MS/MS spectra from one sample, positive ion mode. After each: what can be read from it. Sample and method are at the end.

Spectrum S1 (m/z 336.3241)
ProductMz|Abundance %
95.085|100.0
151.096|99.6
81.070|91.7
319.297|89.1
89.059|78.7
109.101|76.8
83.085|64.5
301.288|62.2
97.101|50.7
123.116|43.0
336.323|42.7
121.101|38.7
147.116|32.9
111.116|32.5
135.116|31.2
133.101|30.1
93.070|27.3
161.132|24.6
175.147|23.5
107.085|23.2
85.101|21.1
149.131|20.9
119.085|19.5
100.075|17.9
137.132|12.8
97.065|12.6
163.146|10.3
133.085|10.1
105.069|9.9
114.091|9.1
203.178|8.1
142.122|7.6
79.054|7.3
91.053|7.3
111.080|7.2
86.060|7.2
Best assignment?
Tentative composition C22H42NO+. tR 10.9 min.
Assigned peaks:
- 336.323: C22H42NO+ (precursor)
- 319.297: C22H39O+ loss of NH3
- 301.288: C22H37+ loss of H2O + NH3
- 175.147: C13H19+ loss of C9H23NO
- 163.146: C12H19+ loss of C10H23NO
- 161.132: C12H17+ loss of C10H25NO
- 149.131: C11H17+ loss of C11H25NO
- 147.116: C11H15+ loss of C11H27NO
- 142.122: C8H16NO+ loss of C14H26
- 137.132: C10H17+ loss of C12H25NO
- 135.116: C10H15+
- 133.101: C10H13+
- 123.116: C9H15+
- 121.101: C9H13+
- 119.085: C9H11+
- 114.091: C6H12NO+
- 111.116: C8H15+
- 111.080: C7H11O+
- 109.101: C8H13+
- 107.085: C8H11+
- 105.069: C8H9+
- 100.075: C5H10NO+
- 97.101: C7H13+
- 97.065: C6H9O+
- 95.085: C7H11+
- 93.070: C7H9+
- 91.053: C7H7+
- 86.060: C4H8NO+
- 85.101: C6H13+
- 83.085: C6H11+
- 81.070: C6H9+
- 79.054: C6H7+

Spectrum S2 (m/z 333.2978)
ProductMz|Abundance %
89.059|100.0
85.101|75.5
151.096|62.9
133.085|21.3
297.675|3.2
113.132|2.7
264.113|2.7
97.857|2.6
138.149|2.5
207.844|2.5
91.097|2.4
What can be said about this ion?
Tentatively 2-[2-(2-tridecoxyethoxy)ethoxy]ethanol, CCCCCCCCCCCCCOCCOCCOCCO or a related isomer (C19H40O4, [M+H]+). tR 10.9 min.
Candidates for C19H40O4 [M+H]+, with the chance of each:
- 2-[2-(2-tridecoxyethoxy)ethoxy]ethanol, CCCCCCCCCCCCCOCCOCCOCCO, p=0.61
- 2-[2-[2-(11-methyldodecoxy)ethoxy]ethoxy]ethanol, CC(C)CCCCCCCCCCOCCOCCOCCO, p=0.04
- not listed, p=0.35
Assigned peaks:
- 151.096: C6H15O4+ loss of C13H26
- 85.101: C6H13+

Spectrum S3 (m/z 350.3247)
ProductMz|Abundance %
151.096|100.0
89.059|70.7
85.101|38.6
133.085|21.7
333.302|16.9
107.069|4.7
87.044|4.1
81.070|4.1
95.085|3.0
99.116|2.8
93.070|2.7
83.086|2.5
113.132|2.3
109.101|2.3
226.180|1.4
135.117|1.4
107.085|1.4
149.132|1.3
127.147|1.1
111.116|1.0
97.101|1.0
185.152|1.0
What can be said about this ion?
Tentatively 2-[2-(2-tridecoxyethoxy)ethoxy]ethanol, CCCCCCCCCCCCCOCCOCCOCCO or a related isomer (C19H40O4, [M+NH4]+). tR 10.9 min.
Candidates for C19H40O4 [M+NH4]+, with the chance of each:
- 2-[2-(2-tridecoxyethoxy)ethoxy]ethanol, CCCCCCCCCCCCCOCCOCCOCCO, p=0.57
- not listed, p=0.43
Assigned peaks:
- 151.096: C6H15O4+ loss of C13H29N
- 107.069: C4H11O3+
- 87.044: C4H7O2+
- 85.101: C6H13+
- 81.070: C6H9+

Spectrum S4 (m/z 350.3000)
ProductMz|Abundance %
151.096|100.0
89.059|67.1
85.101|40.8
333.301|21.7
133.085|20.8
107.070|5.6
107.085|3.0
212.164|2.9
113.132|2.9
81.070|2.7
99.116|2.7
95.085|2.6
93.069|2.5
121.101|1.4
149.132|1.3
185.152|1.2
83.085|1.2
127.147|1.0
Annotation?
Small ions: 151.096 C6H15O4+, 133.085 C6H13O3+, 107.070 C4H11O3+, 89.059 C4H9O2+, 85.101 C6H13+. Possible markers: 133.085 (polyethylene glycol unit), 89.059 (polyethylene glycol unit). tR 10.9 min.

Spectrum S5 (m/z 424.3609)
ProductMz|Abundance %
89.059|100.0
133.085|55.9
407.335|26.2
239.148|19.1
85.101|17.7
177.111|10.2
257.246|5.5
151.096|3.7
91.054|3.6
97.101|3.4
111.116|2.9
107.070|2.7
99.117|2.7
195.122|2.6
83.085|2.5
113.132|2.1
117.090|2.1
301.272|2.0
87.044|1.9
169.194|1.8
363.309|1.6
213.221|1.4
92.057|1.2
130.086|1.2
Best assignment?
[M+NH4]+ of C22H46O6; probably Laureth-5, CCCCCCCCCCCCOCCOCCOCCOCCOCCO or a near isomer. tR 10.9 min.
Candidates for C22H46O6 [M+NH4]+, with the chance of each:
- Laureth-5, CCCCCCCCCCCCOCCOCCOCCOCCOCCO, p=0.82
- not listed, p=0.18
Assigned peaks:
- 407.335: C22H47O6+ loss of NH3
- 239.148: C10H23O6+ loss of C12H27N
- 85.101: C6H13+

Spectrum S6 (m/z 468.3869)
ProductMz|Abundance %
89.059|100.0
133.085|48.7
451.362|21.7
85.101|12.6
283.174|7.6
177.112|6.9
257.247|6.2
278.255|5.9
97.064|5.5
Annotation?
Ion C24H54NO7+, likely [M+NH4]+ of C24H50O7; structure open. tR 10.9 min.
Candidates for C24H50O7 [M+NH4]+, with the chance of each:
- Hexaethylene glycol monododecyl ether, CCCCCCCCCCCCOCCOCCOCCOCCOCCOCCO, p=0.38
- CCCCCCCCCCC(C)OCCOCCOCCOCCOCCOCCO (in silico), p=0.05
- not listed, p=0.57
Assigned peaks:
- 451.362: C24H51O7+ loss of NH3
- 283.174: C12H27O7+ loss of C12H27N
- 257.247: C16H33O2+
- 97.064: C6H9O+
- 85.101: C6H13+

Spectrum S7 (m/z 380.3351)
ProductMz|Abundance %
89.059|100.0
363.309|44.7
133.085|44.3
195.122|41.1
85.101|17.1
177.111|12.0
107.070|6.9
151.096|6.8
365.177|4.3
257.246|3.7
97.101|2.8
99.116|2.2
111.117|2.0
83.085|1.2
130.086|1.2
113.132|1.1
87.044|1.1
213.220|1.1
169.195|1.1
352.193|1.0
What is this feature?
[M+NH4]+ of C20H42O5; probably 3,6,9,12-Tetraoxatetracosan-1-ol, CCCCCCCCCCCCOCCOCCOCCOCCO or a near isomer. Likely class: Organooxygen compounds. tR 10.9 min.
Candidates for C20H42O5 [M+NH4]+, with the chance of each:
- 3,6,9,12-Tetraoxatetracosan-1-ol, CCCCCCCCCCCCOCCOCCOCCOCCO, p=0.83
- 2-[2-[2-[2-(3-methylundecoxy)ethoxy]ethoxy]ethoxy]ethanol, CCCCCCCCC(C)CCOCCOCCOCCOCCO, p=0.06
- not listed, p=0.11
Assigned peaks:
- 363.309: C20H43O5+ loss of NH3
- 195.122: C8H19O5+ loss of C12H27N
- 151.096: C6H15O4+
- 107.070: C4H11O3+
- 85.101: C6H13+

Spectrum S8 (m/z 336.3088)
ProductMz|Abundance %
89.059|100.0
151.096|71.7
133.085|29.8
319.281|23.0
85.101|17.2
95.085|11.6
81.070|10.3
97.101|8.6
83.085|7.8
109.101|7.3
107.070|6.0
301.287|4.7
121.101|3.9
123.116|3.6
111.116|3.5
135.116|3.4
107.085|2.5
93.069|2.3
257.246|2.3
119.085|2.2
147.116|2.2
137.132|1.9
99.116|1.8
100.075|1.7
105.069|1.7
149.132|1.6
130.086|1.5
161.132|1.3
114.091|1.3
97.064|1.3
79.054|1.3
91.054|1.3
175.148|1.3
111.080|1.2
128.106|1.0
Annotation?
[M+NH4]+ of C18H38O4; probably Triethylene Glycol Monododecyl Ether, CCCCCCCCCCCCOCCOCCOCCO or a near isomer. tR 10.9 min.
Candidates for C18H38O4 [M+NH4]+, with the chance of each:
- Triethylene Glycol Monododecyl Ether, CCCCCCCCCCCCOCCOCCOCCO, p=0.70
- 2-[2-[2-(10-methylundecoxy)ethoxy]ethoxy]ethanol, CC(C)CCCCCCCCCOCCOCCOCCO, p=0.06
- 2-[2-[2-(3-methylundecoxy)ethoxy]ethoxy]ethanol, CCCCCCCCC(C)CCOCCOCCOCCO, p=0.05
- 2-[2-[2-(9-methylundecoxy)ethoxy]ethoxy]ethanol, CCC(C)CCCCCCCCOCCOCCOCCO, p=0.04
- 2-[2-[2-(5-methylundecoxy)ethoxy]ethoxy]ethanol, CCCCCCC(C)CCCCOCCOCCOCCO, p=0.03
- not listed, p=0.12
Assigned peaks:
- 151.096: C6H15O4+ loss of C12H27N
- 109.101: C8H13+
- 107.070: C4H11O3+
- 97.101: C7H13+
- 95.085: C7H11+
- 85.101: C6H13+
- 83.085: C6H11+
- 81.070: C6H9+

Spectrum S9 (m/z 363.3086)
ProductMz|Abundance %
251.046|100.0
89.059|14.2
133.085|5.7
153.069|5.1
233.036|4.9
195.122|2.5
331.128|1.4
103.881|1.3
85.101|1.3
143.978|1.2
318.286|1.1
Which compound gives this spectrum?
Composition C20H43O5+; not identified further. This scan alone may not settle the call. Some main peaks are unassigned, so the spectrum may be mixed. tR 10.9 min.

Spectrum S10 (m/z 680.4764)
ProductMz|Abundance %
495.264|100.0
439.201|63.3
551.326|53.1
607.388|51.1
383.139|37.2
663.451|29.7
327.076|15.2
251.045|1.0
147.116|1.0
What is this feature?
[M+NH4]+ of C42H63O4P, probably Tris(2,4-di-tert-butylphenyl)phosphate, CC(C)(C)c1ccc(OP(=O)(Oc2ccc(C(C)(C)C)cc2C(C)(C)C)Oc2ccc(C(C)(C)C)cc2C(C)(C)C)c(C(C)(C)C)c1. tR 10.9 min.
Candidates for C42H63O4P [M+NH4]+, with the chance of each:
- Tris(2,4-di-tert-butylphenyl)phosphate, CC(C)(C)c1ccc(OP(=O)(Oc2ccc(C(C)(C)C)cc2C(C)(C)C)Oc2ccc(C(C)(C)C)cc2C(C)(C)C)c(C(C)(C)C)c1, p=0.74
- not listed, p=0.26
Assigned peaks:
- 663.451: C42H64O4P+ loss of NH3
- 607.388: C38H56O4P+ loss of C4H11N
- 551.326: C34H48O4P+ loss of C8H19N
- 495.264: C30H40O4P+ loss of C12H27N
- 439.201: C26H32O4P+
- 383.139: C22H24O4P+
- 327.076: C18H16O4P+

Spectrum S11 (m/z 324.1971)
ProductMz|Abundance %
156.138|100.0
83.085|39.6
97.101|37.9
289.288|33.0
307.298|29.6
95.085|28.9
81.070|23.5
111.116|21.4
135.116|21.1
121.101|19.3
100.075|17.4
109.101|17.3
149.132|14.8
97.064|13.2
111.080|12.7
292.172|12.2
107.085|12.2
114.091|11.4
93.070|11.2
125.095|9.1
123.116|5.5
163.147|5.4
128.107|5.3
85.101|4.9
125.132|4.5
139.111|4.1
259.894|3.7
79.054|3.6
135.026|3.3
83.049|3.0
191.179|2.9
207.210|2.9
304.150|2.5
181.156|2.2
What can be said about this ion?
Ranked ion formulas (unconfirmed): C18H30NO2S+, score 0.57. The first would be C18H29NO2S as [M+H]+. If C18H30NO2S+: assigned ions: 292.172 C17H26NOS+, 163.147 C12H19+, 156.138 C9H18NO+, 149.132 C11H17+, 139.111 C9H15O+, 135.116 C10H15+, 128.107 C7H14NO+, 125.132 C9H17+, 125.095 C8H13O+, 123.116 C9H15+, 121.101 C9H13+, 114.091 C6H12NO+, 111.116 C8H15+, 111.080 C7H11O+, 109.101 C8H13+, 107.085 C8H11+, 100.075 C5H10NO+, 97.101 C7H13+, 97.064 C6H9O+, 95.085 C7H11+, 93.070 C7H9+, 85.101 C6H13+, 83.085 C6H11+, 81.070 C6H9+. Neutral losses: CH4O to 292.172. tR 10.9 min.

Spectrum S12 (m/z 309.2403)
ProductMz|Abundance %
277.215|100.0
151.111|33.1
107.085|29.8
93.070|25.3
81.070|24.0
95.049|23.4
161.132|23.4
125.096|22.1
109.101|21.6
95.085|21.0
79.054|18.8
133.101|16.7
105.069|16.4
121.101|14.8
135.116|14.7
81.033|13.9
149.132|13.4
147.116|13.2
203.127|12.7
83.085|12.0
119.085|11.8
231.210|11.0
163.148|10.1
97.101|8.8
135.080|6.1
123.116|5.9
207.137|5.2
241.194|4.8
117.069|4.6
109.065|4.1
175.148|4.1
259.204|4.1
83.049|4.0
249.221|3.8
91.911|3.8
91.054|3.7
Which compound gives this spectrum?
Likely the lipid FA 18:3;O methyl ester (C19H32O3, [M+H]+). tR 11.0 min.
Assigned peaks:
- 277.215: C18H29O2+ loss of CH4O
- 259.204: C18H27O+ loss of CH6O2
- 241.194: C18H25+ loss of CH8O3
- 231.210: C17H27+ loss of C2H6O3
- 207.137: C13H19O2+ loss of C6H14O
- 175.148: C13H19+ loss of C6H14O3
- 163.148: C12H19+ loss of C7H14O3
- 161.132: C12H17+ loss of C7H16O3
- 151.111: C10H15O+ loss of C9H18O2
- 149.132: C11H17+ loss of C8H16O3
- 147.116: C11H15+ loss of C8H18O3
- 135.116: C10H15+ loss of C9H18O3
- 135.080: C9H11O+ loss of C10H22O2
- 133.101: C10H13+ loss of C9H20O3
- 125.096: C8H13O+ loss of C11H20O2
- 123.116: C9H15+ loss of C10H18O3
- 121.101: C9H13+ loss of C10H20O3
- 119.085: C9H11+ loss of C10H22O3
- 117.069: C9H9+ loss of C10H24O3
- 109.101: C8H13+
- 109.065: C7H9O+
- 107.085: C8H11+
- 105.069: C8H9+
- 97.101: C7H13+
- 95.085: C7H11+
- 95.049: C6H7O+
- 93.070: C7H9+
- 83.085: C6H11+
- 83.049: C5H7O+
- 81.070: C6H9+
- 81.033: C5H5O+
- 79.054: C6H7+

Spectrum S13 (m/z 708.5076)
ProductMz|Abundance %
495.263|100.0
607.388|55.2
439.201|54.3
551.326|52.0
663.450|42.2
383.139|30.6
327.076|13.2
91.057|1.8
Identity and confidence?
Ranked ion formulas (unconfirmed): C44H71NO4P+, score 0.14. Neutral losses: C2H7N to 663.450. tR 11.0 min.

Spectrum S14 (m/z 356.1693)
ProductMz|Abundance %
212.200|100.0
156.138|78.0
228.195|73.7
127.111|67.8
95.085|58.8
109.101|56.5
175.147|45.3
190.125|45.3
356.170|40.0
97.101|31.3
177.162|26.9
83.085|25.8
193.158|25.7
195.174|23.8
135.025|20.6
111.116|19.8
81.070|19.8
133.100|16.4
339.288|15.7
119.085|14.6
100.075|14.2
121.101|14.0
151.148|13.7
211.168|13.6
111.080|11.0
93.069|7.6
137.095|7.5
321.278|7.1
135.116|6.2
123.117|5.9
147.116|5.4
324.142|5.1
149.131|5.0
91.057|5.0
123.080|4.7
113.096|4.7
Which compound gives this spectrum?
Ranked ion formulas (unconfirmed): C18H30NO2S2+, score 0.75; C17H26NO7+, score 0.25. The first would be C18H29NO2S2 as [M+H]+. If C18H30NO2S2+: peaks explained: 228.195 C13H26NO2+, 212.200 C13H26NO+, 211.168 C13H23O2+, 195.174 C13H23O+, 193.158 C13H21O+, 190.125 C9H20NOS+, 177.162 C13H21+, 175.147 C13H19+, 156.138 C9H18NO+, 151.148 C11H19+, 149.131 C11H17+, 147.116 C11H15+, 137.095 C9H13O+, 135.116 C10H15+, 135.025 C8H7S+, 133.100 C10H13+, 127.111 C8H15O+, 123.117 C9H15+, 123.080 C8H11O+, 121.101 C9H13+, 119.085 C9H11+, 113.096 C7H13O+, 111.116 C8H15+, 111.080 C7H11O+, 109.101 C8H13+, 100.075 C5H10NO+, 97.101 C7H13+, 95.085 C7H11+, 93.069 C7H9+, 91.057 C4H11S+, 83.085 C6H11+, 81.070 C6H9+. tR 11.0 min.

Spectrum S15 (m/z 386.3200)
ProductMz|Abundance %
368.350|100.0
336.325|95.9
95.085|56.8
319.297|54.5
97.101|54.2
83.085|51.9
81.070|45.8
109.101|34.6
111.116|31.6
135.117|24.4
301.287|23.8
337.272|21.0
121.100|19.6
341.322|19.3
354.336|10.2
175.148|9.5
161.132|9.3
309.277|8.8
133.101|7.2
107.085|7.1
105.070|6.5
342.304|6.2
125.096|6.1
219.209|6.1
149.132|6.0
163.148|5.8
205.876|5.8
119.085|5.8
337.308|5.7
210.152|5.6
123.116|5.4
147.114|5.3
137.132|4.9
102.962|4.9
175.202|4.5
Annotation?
Small ions: 161.132 C12H17+, 149.132 C11H17+, 135.117 C10H15+, 133.101 C10H13+, 125.096 C8H13O+, 123.116 C9H15+, 121.100 C9H13+, 119.085 C9H11+, 111.116 C8H15+, 109.101 C8H13+, 107.085 C8H11+, 105.070 C8H9+, 97.101 C7H13+, 95.085 C7H11+, 83.085 C6H11+, 81.070 C6H9+. tR 11.0 min.

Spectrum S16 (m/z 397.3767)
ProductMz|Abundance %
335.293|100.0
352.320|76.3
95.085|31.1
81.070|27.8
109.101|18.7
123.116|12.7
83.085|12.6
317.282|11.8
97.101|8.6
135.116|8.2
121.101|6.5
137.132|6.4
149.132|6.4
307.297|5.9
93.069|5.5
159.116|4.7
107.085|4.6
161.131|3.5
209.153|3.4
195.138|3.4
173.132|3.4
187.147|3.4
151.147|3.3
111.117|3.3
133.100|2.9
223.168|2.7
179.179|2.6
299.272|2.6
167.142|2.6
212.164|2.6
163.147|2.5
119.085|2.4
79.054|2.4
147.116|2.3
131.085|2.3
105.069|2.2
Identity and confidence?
Ranked ion formulas (unconfirmed): C24H49N2O2+, score 0.26. Neutral losses: C2H7N to 352.320. Small ions: 149.132 C11H17+, 137.132 C10H17+, 135.116 C10H15+, 123.116 C9H15+, 121.101 C9H13+, 109.101 C8H13+, 97.101 C7H13+, 95.085 C7H11+, 93.069 C7H9+, 83.085 C6H11+, 81.070 C6H9+. tR 11.0 min.

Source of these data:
Source given for the study: environmental samples
MS platform: Q Exactive
Setting: Amazon rain-forest soil
Material: soil dissolved organic matter
Method: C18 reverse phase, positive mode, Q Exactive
Extract: solid phase extraction (PPL), methanol
Study: Soil DOM
Keywords: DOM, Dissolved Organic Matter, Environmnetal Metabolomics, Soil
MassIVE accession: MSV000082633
